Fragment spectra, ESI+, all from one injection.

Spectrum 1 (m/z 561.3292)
116.0722:136 128.0799:43 146.0601:91[C9H8NO+] 150.0581:78 151.0734:45 175.1135:51 177.1287:50 187.1456:53 192.1026:999[C11H14NO2+] 193.0937:58[C5H13N4O4+] 193.1075:87 201.0493:45[C7H9N2O5+] 201.1074:55 211.1428:47[C11H19N2O2+] 213.0821:74[C4H13N4O6+] 220.0696:44 229.1232:47[C15H17O2+] 251.1822:50 257.0125:43 295.2147:52[C20H27N2+] 305.1860:114[C17H25N2O3+] 306.1445:46[C15H20N3O4+] 306.1789:45 306.2034:44 324.0946:61 333.1767:128[C13H25N4O6+] 373.1055:45 542.2021:44
Annotation?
C29H45N4O7+; most likely C29H44N4O7 as [M+H]+. No structure assigned. This scan alone may not settle the call. Retention 249 s.

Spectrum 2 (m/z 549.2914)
86.0957:42[C5H12N+] 100.0764:212[C5H10NO+] 116.0715:392[C5H10NO2+] 117.0730:36 120.0813:242[C8H10N+] 146.0813:999[C6H12NO3+] 147.0844:62 156.0626:37 173.0916:30 213.1557:30 214.1688:31 241.1551:43[C12H21N2O3+] 259.1646:476[C12H23N2O4+] 260.1686:65 263.1388:297[C14H19N2O3+] 287.1604:201[C13H23N2O5+]
Which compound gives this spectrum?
Ion formula probably C27H41N4O8+. Retention 225 s.

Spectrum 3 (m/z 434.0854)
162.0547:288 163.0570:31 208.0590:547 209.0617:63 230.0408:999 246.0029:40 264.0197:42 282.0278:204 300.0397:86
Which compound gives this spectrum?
Tentative formulas, best first: C15H20N3O10S+, score 0.39. Retention 168 s.

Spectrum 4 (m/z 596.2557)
126.0226:409[C2H8NO3S+] 157.1019:73[C12H13+] 159.1163:98[C12H15+] 161.1321:67[C12H17+] 175.1494:75 185.1318:97[C14H17+] 197.1329:71[C15H17+] 199.1469:209[C15H19+] 208.0629:405[C7H14NO4S+] 209.1329:242[C16H17+] 213.1645:219[C16H21+] 223.1439:86 227.1421:389[C16H19O+] 227.1782:139[C17H23+] 228.1496:86 229.1576:121[C16H21O+] 237.1638:85[C18H21+] 241.1945:117[C18H25+] 248.0921:84[C13H14NO4+] 295.2450:78[C19H35S+] 319.2405:415[C24H31+] 320.2458:104 337.2524:999[C24H33O+] 338.2556:272 462.2657:969 463.2717:390 464.2611:74 480.2771:118[C22H42NO10+]
Annotation?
Tentatively 3-Sulfocholyltaurine, CC(CCC(=O)NCCS(=O)(=O)O)C1CCC2C3C(O)CC4CC(OS(=O)(=O)O)CCC4(C)C3CC(O)C12C or a related isomer (C26H45NO10S2, [M+H]+). Retention 248 s.
Possible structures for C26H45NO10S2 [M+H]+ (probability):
  3-Sulfocholyltaurine, CC(CCC(=O)NCCS(=O)(=O)O)C1CCC2C3C(O)CC4CC(OS(=O)(=O)O)CCC4(C)C3CC(O)C12C: 0.40
  CC(CCC(=O)NCCS(=O)(=O)O)C1CCC2C3C(OS(=O)(=O)O)CC4CC(O)CCC4(C)C3CC(O)C12C: 0.13
  CC(CCC(=O)NCCS(=O)(=O)O)C1CCC2C3C(OS(=O)(=O)O)C(O)C4CC(O)CCC4(C)C3CCC12C: 0.06
  other: 0.41

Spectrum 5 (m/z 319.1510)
91.0539:99[C7H7+] 111.0567:141 118.0663:109 120.0464:180 126.0671:285 132.0427:229[C6H4N4+•] 134.0598:181[C8H8NO+] 137.0446:137[C5H5N4O+] 140.0817:120[C6H10N3O+] 150.0542:586[C8H8NO2+] 151.0596:502 162.0583:141 163.0500:98[C8H7N2O2+] 174.0610:107 175.0921:119 176.0692:225 203.0803:310[C11H11N2O2+] 230.0923:166[C12H12N3O2+ loss of C2H7N3O] 231.0776:999[C12H11N2O3+ loss of C2H8N4] 232.0757:110 232.1082:192[C12H14N3O2+ loss of C2H5N3O] 233.1393:183[C12H17N4O+ loss of C2H2N2O2] 242.0925:149[C13H12N3O2+ loss of CH7N3O] 257.1032:239[C13H13N4O2+ loss of CH6N2O] 259.1176:413[C13H15N4O2+ loss of CH4N2O] 277.1297:358[C13H17N4O3+ loss of CH2N2] 284.1132:132[C14H14N5O2+ loss of H2O + NH3] 285.1166:109
Which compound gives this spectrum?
C14H19N6O3+; most likely C14H18N6O3 as [M+H]+. No structure assigned. Retention 180 s.

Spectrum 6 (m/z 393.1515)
93.0695:63[C7H9+] 110.0714:85[C5H8N3+] 120.0812:122[C8H10N+] 130.0482:50 136.0794:89 146.0624:181 163.0798:50 167.0809:59[C8H11N2O2+] 181.0594:81 185.0534:50 187.0418:70 214.0478:47 215.0766:47[C7H11N4O4+] 216.0871:999 217.0937:81[C7H13N4O4+] 218.0992:199 230.1021:137 240.0897:702[C14H12N2O2+•] 241.0930:169 246.0817:68[C7H12N5O5+] 246.0997:127 250.1366:53 255.0991:49[C12H11N6O+] 258.0898:65 280.0696:49 283.0907:88 283.8795:52 300.1055:309[C11H16N4O6+•]
What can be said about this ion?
[M+H]+ of C16H20N6O6; best candidate, uncertain: COC(=O)NC(C(=O)OC)C(O)Cc1c(C)nc2n(C)c3nc[nH]c3c(=O)n12. Retention 189 s.
Possible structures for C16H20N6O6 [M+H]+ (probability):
  COC(=O)NC(C(=O)OC)C(O)Cc1c(C)nc2n(C)c3nc[nH]c3c(=O)n12: 0.67
  other: 0.33

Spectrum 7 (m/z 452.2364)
86.0990:123 100.0530:97 100.0761:747[C5H10NO+] 101.0818:59 120.0800:53[C8H10N+] 136.0517:56 142.1128:56 146.0816:999[C6H12NO3+] 147.0864:77 149.0870:71 158.0624:54 164.0434:59 169.1311:83 177.0569:86 180.0823:52 195.0985:54[C6H15N2O5+] 198.1561:65 201.0618:50 202.0877:52 213.1607:100[C11H21N2O2+] 223.1527:55[C10H23O5+] 227.0439:52[C12H7N2O3+] 243.0860:50[C11H15O6+] 245.0910:66[C13H13N2O3+] 259.1671:304[C15H21N3O+•] 281.1304:80 352.1511:53 412.7069:56
What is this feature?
C22H34N3O7+; most likely C22H33N3O7 as [M+H]+. No structure assigned. This scan alone may not settle the call. Retention 215 s.

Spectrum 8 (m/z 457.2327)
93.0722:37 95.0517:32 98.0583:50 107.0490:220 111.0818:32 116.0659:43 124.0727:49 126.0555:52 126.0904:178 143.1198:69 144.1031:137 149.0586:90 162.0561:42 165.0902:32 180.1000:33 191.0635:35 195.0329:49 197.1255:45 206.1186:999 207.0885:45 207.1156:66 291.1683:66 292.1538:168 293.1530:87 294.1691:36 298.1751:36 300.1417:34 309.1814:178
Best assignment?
Ion formula probably C25H33N2O6+. Retention 237 s.

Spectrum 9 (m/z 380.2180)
85.0472:49 86.0968:148[C5H12N+] 95.0200:48 95.0604:40 95.0875:44 98.0983:39 107.0497:114[C7H7O+] 110.0701:61[C5H8N3+] 116.0584:40 120.0762:56[C3H10N3O2+] 124.0668:42 124.1086:49 129.1026:53[C6H13N2O+] 136.0809:66 138.0625:52 142.1233:196[C8H16NO+] 143.1224:101 147.0882:63 148.0364:39 153.0696:46[C12H9+] 171.0849:60 173.1071:39 175.0891:48 187.1153:39 187.1437:999[C9H19N2O2+] 188.1427:79[C13H18N+] 205.0519:57 225.1010:46
What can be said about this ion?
Tentatively Thr-Ile-Phe, CCC(C)C(NC(=O)C(N)C(C)O)C(=O)NC(Cc1ccccc1)C(=O)O or a related isomer (C19H29N3O5, [M+H]+). This scan alone may not settle the call. Retention 215 s.
Possible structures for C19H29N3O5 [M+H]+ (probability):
  Thr-Ile-Phe, CCC(C)C(NC(=O)C(N)C(C)O)C(=O)NC(Cc1ccccc1)C(=O)O: 0.07
  Ile-Thr-Phe, CCC(C)C(N)C(=O)NC(C(=O)NC(Cc1ccccc1)C(=O)O)C(C)O: 0.04
  Leu-Thr-Phe, CC(C)CC(N)C(=O)NC(C(=O)NC(Cc1ccccc1)C(=O)O)C(C)O: 0.04
  Thr-Leu-Phe, CC(C)CC(NC(=O)C(N)C(C)O)C(=O)NC(Cc1ccccc1)C(=O)O: 0.03
  other: 0.82

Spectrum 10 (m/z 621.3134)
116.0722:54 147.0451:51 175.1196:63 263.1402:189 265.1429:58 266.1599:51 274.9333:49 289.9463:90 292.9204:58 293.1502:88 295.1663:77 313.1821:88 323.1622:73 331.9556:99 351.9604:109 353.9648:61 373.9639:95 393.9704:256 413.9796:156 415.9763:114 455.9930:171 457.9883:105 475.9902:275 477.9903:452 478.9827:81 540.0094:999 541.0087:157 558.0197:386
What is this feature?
Ion formula probably C30H45N4O10+. This ion alone may not settle the call. Some main peaks are unassigned, so the spectrum may be mixed. Retention 219 s.

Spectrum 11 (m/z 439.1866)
147.0433:98[C9H7O2+] 187.0376:43[C11H7O3+] 201.0549:999[C12H9O3+] 202.0617:125[C12H10O3+•] 203.0592:38 204.1023:112[C12H14NO2+] 206.1133:46 256.0622:483 257.0645:76 265.0832:37 291.0638:116[C18H11O4+] 292.0652:40 297.1124:55[C18H17O4+] 298.1098:49 299.1054:35 323.0888:491 324.0937:84 394.1643:35 422.1632:80 439.1895:84[C24H27N2O6+ (precursor)]
What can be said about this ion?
C24H27N2O6+; most likely C24H26N2O6 as [M+H]+. No structure assigned. Retention 222 s.

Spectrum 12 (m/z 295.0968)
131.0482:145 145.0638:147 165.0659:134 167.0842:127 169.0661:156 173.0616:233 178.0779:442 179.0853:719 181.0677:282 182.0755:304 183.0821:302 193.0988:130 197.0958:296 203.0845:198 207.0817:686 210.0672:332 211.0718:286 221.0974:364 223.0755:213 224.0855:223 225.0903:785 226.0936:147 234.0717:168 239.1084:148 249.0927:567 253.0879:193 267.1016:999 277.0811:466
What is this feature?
Ion formula probably C18H15O4+. This ion alone may not settle the call. Retention 243 s.

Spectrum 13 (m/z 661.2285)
253.0868:42[C16H13O3+] 267.1018:154[C17H15O3+] 268.1056:36 295.0966:999[C18H15O4+] 296.0984:176 313.1068:121[C18H17O5+]
Which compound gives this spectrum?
Ion formula probably C36H37O12+. Retention 243 s.

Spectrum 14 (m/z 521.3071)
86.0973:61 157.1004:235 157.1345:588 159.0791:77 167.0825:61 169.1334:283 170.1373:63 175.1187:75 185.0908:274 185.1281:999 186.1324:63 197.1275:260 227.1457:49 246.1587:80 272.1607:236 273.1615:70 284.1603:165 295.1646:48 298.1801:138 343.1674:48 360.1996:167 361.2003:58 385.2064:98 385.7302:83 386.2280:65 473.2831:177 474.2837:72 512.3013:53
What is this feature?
Fragments with one fitting formula: 157.1004 C12H13+, 86.0973 C5H12N+. Retention 208 s.

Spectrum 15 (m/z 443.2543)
107.0484:168[C7H7O+] 130.1226:100[C7H16NO+] 137.0588:200[C8H9O2+] 149.0653:36 179.0709:97[C10H11O3+] 206.1171:999[C12H16NO2+] 207.1207:119 250.1426:170[C14H20NO3+] 267.1732:36 278.1740:112[C16H24NO3+] 295.1989:70
What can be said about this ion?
C25H35N2O5+; most likely C25H34N2O5 as [M+H]+. No structure assigned. This scan alone may not settle the call. Retention 236 s.
Possible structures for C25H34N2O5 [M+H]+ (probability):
  O=C(CCc1ccc(O)cc1)NCCCN(CCCCO)C(=O)CCc1ccc(O)cc1 (in silico): 0.13
  other: 0.87

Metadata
Organism: Mus musculus
Acquired on: maXis
Preparation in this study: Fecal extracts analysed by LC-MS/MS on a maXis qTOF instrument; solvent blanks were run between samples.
Sample: time: before antibiotics; method: maXis qTOF, LC-MS/MS; treatment: antibiotics (ampicillin, vancomycin, neomycin, metronidazole) and bile acid gavage; material: feces
Dataset: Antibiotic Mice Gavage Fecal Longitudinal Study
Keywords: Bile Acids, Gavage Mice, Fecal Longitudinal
